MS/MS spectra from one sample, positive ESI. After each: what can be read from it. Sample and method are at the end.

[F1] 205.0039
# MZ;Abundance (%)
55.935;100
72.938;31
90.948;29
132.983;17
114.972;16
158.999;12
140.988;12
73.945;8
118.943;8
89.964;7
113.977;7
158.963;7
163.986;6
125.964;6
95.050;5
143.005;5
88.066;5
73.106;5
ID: Likely inorganic or metal-containing ion. Retention time: 1.7 min.

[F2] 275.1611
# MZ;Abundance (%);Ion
98.096;100;C6H12N+
158.118;60;C8H16NO2+
215.140;31;C10H19N2O3+ loss of C2H4O2
140.107;9;C8H14NO+
56.049;8;C3H6N+
144.102;7;C7H14NO2+
69.070;7;C5H9+
81.070;5;C6H9+
97.064;4;
214.005;3;
70.029;2;
ID: Likely formula C12H22N2O5 ([M+H]+, ion C12H23N2O5+). Class: Carboxylic acids and derivatives. Retention time: 2.1 min.
Chance of each structure for C12H22N2O5 [M+H]+: COC(=O)CNC(=O)C(NC(C)C(=O)OC)C(C)C (0.19); something else (0.81)

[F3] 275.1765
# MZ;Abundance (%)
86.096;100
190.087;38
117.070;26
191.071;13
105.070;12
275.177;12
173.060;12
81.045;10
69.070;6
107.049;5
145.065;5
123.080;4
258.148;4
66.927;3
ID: Candidate ion formulas, none certain: C16H23N2O2+, score 0.89. Top candidate: [M+H]+ of C16H22N2O2. Under C16H23N2O2+: peaks explained: 190.087 C11H12NO2+, 173.060 C11H9O2+, 145.065 C10H9O+, 123.080 C8H11O+, 117.070 C9H9+, 107.049 C7H7O+, 105.070 C8H9+, 86.096 C5H12N+, 81.045 C4H5N2+, 69.070 C5H9+. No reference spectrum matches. Retention time: 1.8 min.

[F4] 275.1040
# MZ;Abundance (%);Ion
136.076;100;C8H10NO+
107.049;45;C7H7O+
84.044;38;C4H6NO+
119.049;9;C8H7O+
91.054;7;C7H7+
202.087;6;C12H12NO2+ loss of C2H3NO2
173.129;4;
125.071;3;
185.166;3;
121.065;2;
247.108;2;
86.096;2;
153.066;1;
135.068;1;
135.002;1;
219.116;1;
ID: Tentative composition C14H15N2O4+. Retention time: 1.6 min.

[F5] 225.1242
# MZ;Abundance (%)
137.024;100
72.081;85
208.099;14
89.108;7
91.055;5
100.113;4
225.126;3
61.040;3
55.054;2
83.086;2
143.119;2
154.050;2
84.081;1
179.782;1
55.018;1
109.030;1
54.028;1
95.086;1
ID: Composition C11H17N2O3+; not identified further. Retention time: 2.0 min.

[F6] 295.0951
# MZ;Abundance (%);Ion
120.044;100;C7H6NO+
176.057;87;C7H6N5O+
108.055;20;C5H6N3+
295.095;13;C14H11N6O2+ precursor
81.044;4;C4H5N2+
122.071;3;
124.050;2;
106.040;2;
92.049;2;
152.058;2;
134.035;2;
176.083;2;
153.060;1;
148.062;1;
115.888;1;
ID: Composition C14H11N6O2+; not identified further. Class: Pteridines and derivatives. Retention time: 2.4 min.
Chance of each structure for C14H12N6O3 [M+H-H2O]+: Pteroic acid, Nc1nc(O)c2nc(CNc3ccc(C(=O)O)cc3)cnc2n1 (0.30); something else (0.70)

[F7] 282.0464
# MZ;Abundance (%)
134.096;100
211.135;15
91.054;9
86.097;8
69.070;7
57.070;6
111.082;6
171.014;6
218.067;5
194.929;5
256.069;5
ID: Candidate ion formulas, none certain: C11H15Cl2FNO2+, score 0.69; C9H16NO5S2+, score 0.18; C12H13ClN3OS+, score 0.13. Top candidate: [M+H]+ of C11H14Cl2FNO2. Under C11H15Cl2FNO2+: fragments: 171.014 C6H10Cl2F+, 134.096 C9H12N+, 91.054 C7H7+, 86.097 C5H12N+, 69.070 C5H9+, 57.070 C4H9+. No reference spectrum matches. Retention time: 2.0 min.

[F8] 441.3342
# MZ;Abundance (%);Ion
102.091;100;C5H12NO+
441.335;15;C24H45N2O5+ precursor
140.144;12;C9H18N+
123.117;8;C9H15+
258.171;4;
128.107;3;
84.081;2;
124.923;2;
ID: Likely formula C24H44N2O5 ([M+H]+, ion C24H45N2O5+). Class: Piperidines. Retention time: 2.4 min.
Chance of each structure for C24H44N2O5 [M+H]+: CC1(C)CC(OC(=O)CCC(=O)OC2CC(C)(C)N(CCO)C(C)(C)C2)CC(C)(C)N1 (in silico) (0.16); something else (0.84)

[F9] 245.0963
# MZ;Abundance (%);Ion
181.097;100;C9H13N2O2+ loss of CH4OS
125.071;28;C6H9N2O+
70.065;16;C4H8N+
153.102;6;C8H13N2O+ loss of C2H4O2S
120.081;5;C8H10N+
84.044;2;
98.060;2;
102.055;1;
ID: Tentatively Cyclo(L-Pro-OMet), C[S+]([O-])CCC1NC(=O)C2CCCN2C1=O or a related isomer (C10H16N2O3S, [M+H]+). Class: Carboxylic acids and derivatives. Retention time: 1.7 min.
Chance of each structure for C10H16N2O3S [M+H]+: Cyclo(L-Pro-OMet), C[S+]([O-])CCC1NC(=O)C2CCCN2C1=O (0.61); something else (0.39)

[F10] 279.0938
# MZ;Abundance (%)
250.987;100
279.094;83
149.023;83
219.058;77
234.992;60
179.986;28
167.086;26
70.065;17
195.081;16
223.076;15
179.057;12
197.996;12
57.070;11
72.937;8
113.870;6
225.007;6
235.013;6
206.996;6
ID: Small ions: 167.086 C13H11+, 70.065 C4H8N+, 57.070 C4H9+. Often a marker: 70.065 (proline immonium); isomers are possible. Formula: undetermined. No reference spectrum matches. Retention time: 1.6 min.

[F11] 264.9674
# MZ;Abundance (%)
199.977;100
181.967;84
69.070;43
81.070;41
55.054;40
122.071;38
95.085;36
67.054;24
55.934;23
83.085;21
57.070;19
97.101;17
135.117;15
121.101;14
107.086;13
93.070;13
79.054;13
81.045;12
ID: Small ions: 57.070 C4H9+, 55.054 C4H7+. Formula: undetermined. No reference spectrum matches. Retention time: 2.3 min.

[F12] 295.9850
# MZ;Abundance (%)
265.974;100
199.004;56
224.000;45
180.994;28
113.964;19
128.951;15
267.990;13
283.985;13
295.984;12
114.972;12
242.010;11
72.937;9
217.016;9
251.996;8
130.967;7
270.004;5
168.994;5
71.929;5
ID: Likely iron adduct ion: FeC8H8N4O5+. Retention time: 1.7 min.

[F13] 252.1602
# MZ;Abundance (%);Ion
91.054;100;C7H7+
194.118;95;C11H16NO2+ loss of C3H6O
252.160;68;C14H22NO3+ precursor
59.049;59;C3H7O+
58.065;26;C3H8N+
110.071;24;
111.075;16;
192.088;12;
165.079;7;
179.137;5;
220.084;4;
82.052;3;
87.100;3;
86.096;3;
180.052;3;
152.071;3;
160.097;2;
205.928;2;
ID: Likely formula C14H21NO3 ([M+H]+, ion C14H22NO3+). Retention time: 2.0 min.

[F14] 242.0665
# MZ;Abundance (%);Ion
137.024;100;C7H5O3+
60.044;17;C2H6NO+
106.050;15;C3H8NO3+
88.039;9;C3H6NO2+
109.029;2;
81.033;2;
127.039;1;
ID: Tentatively N-(2,3-Dihydroxybenzoyl)-serine, O=C(NC(CO)C(=O)O)c1cccc(O)c1O (C10H11NO6, [M+H]+). Class: Carboxylic acids and derivatives. Retention time: 2.4 min.
Chance of each structure for C10H11NO6 [M+H]+: N-(2,3-Dihydroxybenzoyl)-serine, O=C(NC(CO)C(=O)O)c1cccc(O)c1O (0.52); 2-[(2,4-dihydroxybenzoyl)amino]-3-hydroxypropanoic acid, O=C(NC(CO)C(=O)O)c1ccc(O)cc1O (0.14); 2-[(2,6-dihydroxybenzoyl)amino]-3-hydroxypropanoic acid, O=C(NC(CO)C(=O)O)c1c(O)cccc1O (0.07); something else (0.27)

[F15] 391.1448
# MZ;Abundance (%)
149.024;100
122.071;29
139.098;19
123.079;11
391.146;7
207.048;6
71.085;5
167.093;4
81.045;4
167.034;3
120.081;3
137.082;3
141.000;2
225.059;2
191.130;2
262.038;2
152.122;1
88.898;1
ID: Small ions: 139.098 C6H11N4+, 122.071 C6H8N3+. Candidate ion formulas, none certain: C18H23N4O4S+, score 0.46. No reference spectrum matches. Retention time: 1.8 min.

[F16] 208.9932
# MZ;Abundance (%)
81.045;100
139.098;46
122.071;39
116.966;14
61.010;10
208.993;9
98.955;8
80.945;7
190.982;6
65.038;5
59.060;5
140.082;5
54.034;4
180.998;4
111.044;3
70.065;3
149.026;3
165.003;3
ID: Formula: undetermined. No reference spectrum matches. Retention time: 1.7 min.

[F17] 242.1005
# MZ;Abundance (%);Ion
242.100;100;C9H17NNaO5+ precursor
112.037;37;C3H7NNaO2+
153.052;28;C6H10NaO3+ loss of C3H7NO2
84.081;14;C5H10N+
224.090;14;C9H15NNaO4+ loss of H2O
86.096;11;C5H12N+
225.160;9;
85.039;8;
141.102;8;
113.107;7;
112.075;5;C6H10NO+
171.063;5;C6H12NaO4+ loss of C3H5NO
197.164;4;
194.078;4;C8H13NNaO3+ loss of CH4O2
96.081;3;C6H10N+
67.054;2;C5H7+
69.070;2;C5H9+
125.057;1;
ID: Likely pantothenic acid, CC(C)(CO)C(O)C(=O)NCCC(=O)O (C9H17NO5, [M+Na]+). Class: Organooxygen compounds. Retention time: 1.9 min.
Chance of each structure for C9H17NO5 [M+Na]+: pantothenic acid, CC(C)(CO)C(O)C(=O)NCCC(=O)O (0.76); 3-[(2,4-dihydroxy-4-methylpentanoyl)amino]propanoic acid, CC(C)(O)CC(O)C(=O)NCCC(=O)O (0.06); CC(C)(CO)C(O)C(=O)OCCC(N)=O (0.05); something else (0.13)

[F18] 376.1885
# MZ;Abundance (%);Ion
70.065;100;C4H8N+
233.130;47;
136.076;23;C8H10NO+
116.071;20;C5H10NO2+
261.125;6;
72.081;2;
287.882;2;
107.993;2;
ID: Tentatively Pro-Tyr-Pro, O=C(NC(Cc1ccc(O)cc1)C(=O)N1CCCC1C(=O)O)C1CCCN1 or a related isomer (C19H25N3O5, [M+H]+). Retention time: 2.4 min.
Chance of each structure for C19H25N3O5 [M+H]+: Pro-Tyr-Pro, O=C(NC(Cc1ccc(O)cc1)C(=O)N1CCCC1C(=O)O)C1CCCN1 (0.68); Tyr-Pro-Pro, NC(Cc1ccc(O)cc1)C(=O)N1CCCC1C(=O)N1CCCC1C(=O)O (0.03); something else (0.29)

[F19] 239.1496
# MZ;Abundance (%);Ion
89.060;100;C4H9O2+
125.108;22;
91.054;21;C7H7+
122.060;20;
55.934;16;
126.111;16;
115.095;13;
114.092;13;
72.081;11;
70.065;10;
133.085;9;C6H13O3+
96.044;7;
171.922;5;
95.086;5;C7H11+
122.070;5;
166.207;4;
81.070;4;C6H9+
ID: Tentatively pentaethylene glycol, OCCOCCOCCOCCOCCO (C10H22O6, [M+H]+). Retention time: 2.3 min.
Chance of each structure for C10H22O6 [M+H]+: pentaethylene glycol, OCCOCCOCCOCCOCCO (0.56); something else (0.44)

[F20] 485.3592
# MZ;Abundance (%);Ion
102.091;100;C5H12NO+
485.358;22;C26H49N2O6+ precursor
302.196;15;C15H28NO5+ (*OC(=O)CCC(=O)OC1CC(C)(C)N(CCO)C(C)(C)C1)
123.116;8;C9H15+
128.107;5;C7H14NO+
184.169;4;C11H22NO+ (*C1CC(C)(C)N(CCO)C(C)(C)C1)
84.080;2;
ID: Likely CC1(C)CC(OC(=O)CCC(=O)OC2CC(C)(C)N(CCO)C(C)(C)C2)CC(C)(C)N1CCO (C26H48N2O6, [M+H]+). Class: Piperidines. Retention time: 2.3 min.
Chance of each structure for C26H48N2O6 [M+H]+: CC1(C)CC(OC(=O)CCC(=O)OC2CC(C)(C)N(CCO)C(C)(C)C2)CC(C)(C)N1CCO (0.72); CCON1C(C)(C)CC(OC(=O)CCC(=O)OC2CC(C)(C)N(OCC)C(C)(C)C2)CC1(C)C (0.04); something else (0.24)

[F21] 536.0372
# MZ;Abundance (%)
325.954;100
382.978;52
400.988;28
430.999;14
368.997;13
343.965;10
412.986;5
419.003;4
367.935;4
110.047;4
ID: Likely inorganic or metal-containing ion. Retention time: 2.4 min.

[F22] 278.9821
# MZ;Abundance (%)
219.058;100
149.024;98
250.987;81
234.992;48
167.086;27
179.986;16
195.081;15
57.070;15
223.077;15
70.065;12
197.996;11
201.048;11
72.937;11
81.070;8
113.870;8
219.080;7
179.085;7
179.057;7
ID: Losses from the precursor: CO to 250.987, CO2 to 234.992. Small ions: 70.065 C4H8N+, 57.070 C4H9+. Formula: undetermined. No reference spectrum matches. Retention time: 1.6 min.

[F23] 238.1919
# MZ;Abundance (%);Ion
125.108;100;C7H13N2+
114.091;86;C6H12NO+
72.081;56;C4H10N+
238.192;38;C13H24N3O+ precursor
60.044;6;C2H6NO+
72.044;6;C3H6NO+
55.934;5;
194.118;5;
57.034;4;
82.118;2;
ID: Tentative composition C13H24N3O+. Retention time: 2.3 min.

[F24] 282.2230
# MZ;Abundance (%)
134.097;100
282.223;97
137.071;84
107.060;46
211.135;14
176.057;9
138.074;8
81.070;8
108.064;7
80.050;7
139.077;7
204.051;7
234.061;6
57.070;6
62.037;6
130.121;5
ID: Composition C20H28N+; not identified further. A better scan would help confirm this. Retention time: 2.1 min.

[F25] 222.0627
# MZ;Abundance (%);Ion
180.052;100;C6H6N5O2+ loss of C2H2O
208.047;51;C7H6N5O3+ loss of CH2
222.062;22;C8H8N5O3+ precursor
107.035;22;C4H3N4+
134.046;19;C5H4N5+ loss of C3H4O3
181.036;19;C6H5N4O3+ loss of C2H3N
67.029;16;C3H3N2+
162.041;14;C6H4N5O+ loss of C2H4O2
135.030;12;C5H3N4O+ loss of C3H5NO2
80.024;8;C3H2N3+
120.019;7;
128.046;6;C4H6N3O2+ loss of C4H2N2O
108.019;5;C4H2N3O+
152.057;4;C5H6N5O+ loss of C3H2O2
153.041;4;
69.008;3;
137.046;3;
92.025;3;
ID: Tentatively COC(=O)c1cnc2nc(N)[nH]c(=O)c2n1 or a related isomer (C8H7N5O3, [M+H]+). Class: Pteridines and derivatives. Retention time: 2.1 min.
Chance of each structure for C8H7N5O3 [M+H]+: COC(=O)c1cnc2nc(N)[nH]c(=O)c2n1 (0.33); something else (0.67)

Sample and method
Species: Escherichia coli
Acquired on: Orbitrap ID-X
Preparation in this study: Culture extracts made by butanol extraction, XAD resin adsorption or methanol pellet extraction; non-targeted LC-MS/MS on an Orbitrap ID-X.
Extract: butanol
Method: Orbitrap ID-X LC-MS/MS
Genotype: empty vector control
Title: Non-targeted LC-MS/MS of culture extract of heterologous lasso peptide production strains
Tags: Lasso Peptides, Heterologous Production, Natural Products
